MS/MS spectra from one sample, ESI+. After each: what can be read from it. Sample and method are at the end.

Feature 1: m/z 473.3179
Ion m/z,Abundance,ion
127.0767,139,
137.0022,126,
139.0831,88,
173.0365,86,
212.2438,130,
213.1251,86,
229.0980,139,C11H18O3P+
231.0742,90,
249.0672,265,
250.0701,236,
251.0825,96,
284.2220,124,
303.7908,88,
305.1300,792,C17H22O3P+
306.1346,356,
307.1400,92,
319.9234,120,
338.3392,86,
355.0756,102,
360.7052,106,
361.1923,1000,C21H30O3P+
361.3661,106,
362.1955,200,
363.1906,98,
417.2632,191,
418.2563,191,
471.3248,145,
471.3723,92,
Interpretation: Ion C29H46O3P+, likely [M+H]+ of C29H45O3P; structure open. A better scan would help confirm this. Estimated probability 0.88. Observed at 584 s.
Structure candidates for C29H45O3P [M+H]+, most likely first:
  CC(C)(C)c1ccc(OP(C)(=O)Oc2ccc(C(C)(C)C)cc2C(C)(C)C)c(C(C)(C)C)c1 0.22
  bis(2,4-ditert-butylphenyl) methyl phosphite, COP(Oc1ccc(C(C)(C)C)cc1C(C)(C)C)Oc1ccc(C(C)(C)C)cc1C(C)(C)C 0.12
  Cc1cc(C(C)(C)C)c(OP(O)Oc2ccc(C(C)(C)C)cc2C(C)(C)C)c(C(C)(C)C)c1 0.10
  none of these 0.56

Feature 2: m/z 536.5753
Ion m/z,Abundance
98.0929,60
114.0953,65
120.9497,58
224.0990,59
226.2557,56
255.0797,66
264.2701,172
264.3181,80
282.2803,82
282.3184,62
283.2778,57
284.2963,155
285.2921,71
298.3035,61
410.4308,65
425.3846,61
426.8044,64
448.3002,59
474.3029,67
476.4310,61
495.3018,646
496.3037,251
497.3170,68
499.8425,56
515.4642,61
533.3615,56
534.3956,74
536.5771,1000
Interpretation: Tentative composition C36H74NO+. A better scan would help confirm this. Observed at 584 s.

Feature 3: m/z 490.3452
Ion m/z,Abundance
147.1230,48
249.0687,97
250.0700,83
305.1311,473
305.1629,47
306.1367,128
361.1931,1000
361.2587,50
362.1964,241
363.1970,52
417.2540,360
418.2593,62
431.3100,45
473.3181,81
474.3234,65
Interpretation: Tentative composition C31H44N3O2+. A better scan would help confirm this. Observed at 585 s.

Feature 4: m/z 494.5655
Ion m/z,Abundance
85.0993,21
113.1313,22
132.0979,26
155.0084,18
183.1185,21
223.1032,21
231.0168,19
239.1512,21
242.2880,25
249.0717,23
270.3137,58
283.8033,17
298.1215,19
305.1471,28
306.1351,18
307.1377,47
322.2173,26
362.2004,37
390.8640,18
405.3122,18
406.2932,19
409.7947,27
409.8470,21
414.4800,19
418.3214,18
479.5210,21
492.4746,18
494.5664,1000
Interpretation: Tentative composition C34H72N+. Observed at 584 s.

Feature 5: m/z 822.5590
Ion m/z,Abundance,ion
86.0968,103,C5H12N+
146.9837,137,C4H4O4P+
148.9922,92,
184.0740,1000,
186.0806,242,
192.0068,85,
248.0305,92,
270.6972,98,
305.9823,398,
306.9784,223,
354.2711,86,
423.3232,202,
528.8647,105,
565.2790,90,
639.4888,635,
640.5023,99,
641.5136,217,
642.5128,175,
756.5558,230,C42H79NO8P+ (C2H3NaO lost)
761.4588,89,
761.5710,130,
762.5068,106,C41H74NNaO8P+ (C3H8O lost)
762.6036,115,
763.4933,352,
764.4875,333,C40H72NNaO9P+ (C4H10 lost)
765.4992,165,C41H75NaO9P+ (C3H7N lost)
766.5709,162,
822.5622,310,C44H82NNaO9P+ precursor
Interpretation: Tentative composition C44H82NNaO9P+. Estimated probability 0.57. Observed at 576 s.

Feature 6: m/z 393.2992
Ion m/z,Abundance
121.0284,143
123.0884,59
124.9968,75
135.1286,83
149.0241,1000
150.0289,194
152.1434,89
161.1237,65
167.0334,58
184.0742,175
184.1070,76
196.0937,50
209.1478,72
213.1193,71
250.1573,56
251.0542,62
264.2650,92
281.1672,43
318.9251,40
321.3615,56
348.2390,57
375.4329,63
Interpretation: Tentative composition C22H42NaO4+. A better scan would help confirm this. Observed at 585 s.

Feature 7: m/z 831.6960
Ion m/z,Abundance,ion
86.0969,72,C5H12N+
103.9262,40,
104.1055,42,C5H14NO+
131.0369,43,
184.0741,1000,
185.0735,109,
188.1016,42,
689.6391,42,
828.1501,47,
Interpretation: A weak lead: SM 42:1;O3, C47H95N2O7P, [M+H]+. Estimated probability 0.65. Observed at 609 s.

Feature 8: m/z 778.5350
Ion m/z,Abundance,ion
86.0958,88,C5H12N+
95.0863,75,C7H11+
146.9816,959,C2H5NaO4P+
153.1308,81,
184.0739,1000,
185.0761,126,
238.2268,79,
262.0511,73,
270.2328,73,
519.9829,84,
525.6007,76,
575.5107,95,
576.5017,94,
577.5165,152,
595.4645,248,
596.4674,160,
597.4829,354,
599.5065,341,
666.4925,121,
719.4544,269,C39H69NaO8P+ (C3H9N lost)
720.4655,227,
721.4736,222,C39H71NaO8P+ (C3H7N lost)
721.5782,75,
723.4935,438,
724.4985,146,
758.5686,91,
775.5612,73,
778.5315,221,C42H78NNaO8P+ precursor
Interpretation: Tentative composition C42H78NNaO8P+. Class: Glycerophospholipids. Estimated probability 0.59. Observed at 579 s.

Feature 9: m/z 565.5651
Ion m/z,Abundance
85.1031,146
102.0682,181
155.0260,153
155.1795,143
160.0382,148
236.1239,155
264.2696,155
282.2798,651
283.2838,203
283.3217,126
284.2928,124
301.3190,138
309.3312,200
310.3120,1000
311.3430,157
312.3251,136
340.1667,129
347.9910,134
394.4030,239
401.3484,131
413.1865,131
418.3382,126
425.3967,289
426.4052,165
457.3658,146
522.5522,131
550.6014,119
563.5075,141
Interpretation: The ion is C36H73N2O2+. A better scan would help confirm this. Observed at 617 s.

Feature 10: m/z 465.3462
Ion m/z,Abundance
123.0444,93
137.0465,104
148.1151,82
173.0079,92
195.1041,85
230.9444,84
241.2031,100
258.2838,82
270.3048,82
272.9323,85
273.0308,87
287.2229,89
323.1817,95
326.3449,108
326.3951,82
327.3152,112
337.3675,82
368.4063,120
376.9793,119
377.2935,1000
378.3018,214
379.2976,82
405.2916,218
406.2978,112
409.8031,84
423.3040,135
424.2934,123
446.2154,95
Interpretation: Formula candidates: C30H45N2O2+, score 0.14. Observed at 578 s.

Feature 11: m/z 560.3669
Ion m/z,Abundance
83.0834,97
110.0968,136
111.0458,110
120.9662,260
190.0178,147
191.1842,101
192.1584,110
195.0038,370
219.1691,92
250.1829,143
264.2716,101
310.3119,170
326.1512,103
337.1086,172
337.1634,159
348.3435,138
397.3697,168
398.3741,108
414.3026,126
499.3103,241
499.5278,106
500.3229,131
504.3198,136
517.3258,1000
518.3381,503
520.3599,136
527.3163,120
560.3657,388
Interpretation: A weak lead: LPE 22:0, C27H56NO7P, [M+Na]+. Observed at 533 s.

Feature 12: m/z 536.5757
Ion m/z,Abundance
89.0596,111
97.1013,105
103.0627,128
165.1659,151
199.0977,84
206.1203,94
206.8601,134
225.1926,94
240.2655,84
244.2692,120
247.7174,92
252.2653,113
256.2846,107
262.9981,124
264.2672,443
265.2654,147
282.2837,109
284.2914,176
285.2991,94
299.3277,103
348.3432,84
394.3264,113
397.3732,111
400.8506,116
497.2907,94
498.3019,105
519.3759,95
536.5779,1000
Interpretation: Tentative composition C36H74NO+. A better scan would help confirm this. Observed at 554 s.

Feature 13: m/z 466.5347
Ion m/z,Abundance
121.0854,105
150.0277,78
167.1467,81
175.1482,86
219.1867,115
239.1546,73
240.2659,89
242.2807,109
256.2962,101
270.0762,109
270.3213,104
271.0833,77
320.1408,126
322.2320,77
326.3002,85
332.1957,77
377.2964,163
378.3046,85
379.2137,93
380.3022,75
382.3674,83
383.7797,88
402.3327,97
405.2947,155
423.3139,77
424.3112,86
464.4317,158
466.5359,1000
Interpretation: Tentative composition C32H68N+. Some main peaks are unassigned, so the spectrum may be mixed. Observed at 582 s.

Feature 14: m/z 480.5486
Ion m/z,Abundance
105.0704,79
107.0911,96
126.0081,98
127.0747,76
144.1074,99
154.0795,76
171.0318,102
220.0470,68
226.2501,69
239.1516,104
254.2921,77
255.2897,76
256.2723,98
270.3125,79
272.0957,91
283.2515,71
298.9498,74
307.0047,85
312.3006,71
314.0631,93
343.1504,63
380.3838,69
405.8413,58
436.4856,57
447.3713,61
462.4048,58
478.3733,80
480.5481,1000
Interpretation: Tentative composition C33H70N+. A better scan would help confirm this. Observed at 570 s.

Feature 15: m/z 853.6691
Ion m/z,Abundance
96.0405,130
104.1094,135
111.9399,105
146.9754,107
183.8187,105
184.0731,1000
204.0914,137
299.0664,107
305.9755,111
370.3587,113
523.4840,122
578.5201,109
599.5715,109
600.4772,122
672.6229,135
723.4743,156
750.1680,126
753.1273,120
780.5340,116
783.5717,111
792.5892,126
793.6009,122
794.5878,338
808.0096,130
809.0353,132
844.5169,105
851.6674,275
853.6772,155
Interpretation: Tentative composition C47H95N2NaO7P+. Another ion of the same compound would help confirm this. Observed at 555 s.

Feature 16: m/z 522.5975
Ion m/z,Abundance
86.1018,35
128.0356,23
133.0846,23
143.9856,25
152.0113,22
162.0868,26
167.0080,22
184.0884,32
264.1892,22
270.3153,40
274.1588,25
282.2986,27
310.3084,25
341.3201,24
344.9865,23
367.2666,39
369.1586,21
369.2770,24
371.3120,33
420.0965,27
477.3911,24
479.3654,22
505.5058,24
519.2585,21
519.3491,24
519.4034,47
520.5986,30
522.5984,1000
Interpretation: Tentative composition C36H76N+. A better scan would help confirm this. Observed at 549 s.

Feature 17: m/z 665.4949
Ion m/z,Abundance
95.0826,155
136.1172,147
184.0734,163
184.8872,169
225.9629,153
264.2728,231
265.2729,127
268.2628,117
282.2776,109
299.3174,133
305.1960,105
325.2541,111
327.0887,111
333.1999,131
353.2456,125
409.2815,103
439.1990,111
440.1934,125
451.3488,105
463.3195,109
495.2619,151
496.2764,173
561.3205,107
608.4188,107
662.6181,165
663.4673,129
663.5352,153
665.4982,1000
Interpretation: Tentative composition C35H71NO8P+. What was isolated is the M+1 isotope of that ion. Observed at 568 s.

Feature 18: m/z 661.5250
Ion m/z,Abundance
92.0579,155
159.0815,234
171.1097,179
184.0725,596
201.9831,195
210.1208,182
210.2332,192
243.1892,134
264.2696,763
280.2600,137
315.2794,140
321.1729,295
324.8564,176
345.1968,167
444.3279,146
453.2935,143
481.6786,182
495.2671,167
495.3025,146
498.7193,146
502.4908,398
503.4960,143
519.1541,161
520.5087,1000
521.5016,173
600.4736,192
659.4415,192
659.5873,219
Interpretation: Tentative composition C36H74N2O6P+. Observed at 546 s.

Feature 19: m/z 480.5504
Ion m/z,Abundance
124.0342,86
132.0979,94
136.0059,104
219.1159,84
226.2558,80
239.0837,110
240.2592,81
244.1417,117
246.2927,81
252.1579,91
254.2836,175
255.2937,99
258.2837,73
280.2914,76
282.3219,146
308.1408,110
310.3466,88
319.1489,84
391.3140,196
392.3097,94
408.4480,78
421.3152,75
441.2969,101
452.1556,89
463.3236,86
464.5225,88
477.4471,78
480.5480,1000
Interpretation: Tentative composition C33H70N+. A better scan would help confirm this. Observed at 602 s.

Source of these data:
Source given for the study: Homo sapiens
MS platform: maXis
Preparation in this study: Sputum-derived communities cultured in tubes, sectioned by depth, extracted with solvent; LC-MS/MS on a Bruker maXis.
Material: sputum culture section
Project: 3D WinCF Tubes
